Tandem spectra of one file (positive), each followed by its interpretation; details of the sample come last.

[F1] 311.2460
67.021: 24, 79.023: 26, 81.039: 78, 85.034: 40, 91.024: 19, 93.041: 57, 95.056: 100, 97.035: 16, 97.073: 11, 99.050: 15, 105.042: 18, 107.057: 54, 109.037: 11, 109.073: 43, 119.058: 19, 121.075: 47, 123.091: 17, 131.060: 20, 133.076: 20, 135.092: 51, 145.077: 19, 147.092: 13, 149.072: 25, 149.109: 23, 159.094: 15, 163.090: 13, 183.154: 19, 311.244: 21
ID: Low-mass fragments fit 135.092 C8H11N2+, 133.076 C8H9N2+, 121.075 C7H9N2+. No formula scored well. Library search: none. It comes off at 5.5 min.

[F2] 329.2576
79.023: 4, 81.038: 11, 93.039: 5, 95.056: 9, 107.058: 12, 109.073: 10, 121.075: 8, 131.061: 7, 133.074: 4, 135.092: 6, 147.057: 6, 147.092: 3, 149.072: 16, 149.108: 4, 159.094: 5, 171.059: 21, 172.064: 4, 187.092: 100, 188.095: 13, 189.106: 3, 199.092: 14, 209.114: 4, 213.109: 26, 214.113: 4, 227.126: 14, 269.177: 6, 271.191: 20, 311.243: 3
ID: Best ion formula, uncertain: C21H33N2O+. A better scan would help confirm this. Much of the strong signal is not assigned to this ion. It comes off at 5.5 min.

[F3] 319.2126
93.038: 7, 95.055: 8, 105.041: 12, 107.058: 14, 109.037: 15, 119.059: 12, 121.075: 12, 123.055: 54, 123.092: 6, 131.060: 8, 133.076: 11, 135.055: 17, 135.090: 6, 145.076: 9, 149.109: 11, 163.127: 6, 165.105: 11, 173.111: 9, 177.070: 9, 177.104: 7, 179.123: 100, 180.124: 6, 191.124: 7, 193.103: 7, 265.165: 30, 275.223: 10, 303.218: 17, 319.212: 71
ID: Low-mass fragments fit 145.076 C9H9N2+, 133.076 C8H9N2+, 131.060 C8H7N2+, 123.092 C7H11N2+. No formula scored well. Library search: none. It comes off at 5.4 min.

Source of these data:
Species named by the depositors: Several mushrooms species
MS platform: impact HD
Run details: setting: wild collected, mushroom festival, rural; material: mushroom fruiting body tissue; extract: methanol
Data set: Mount Pisgah Mushrooms 2019 Samples
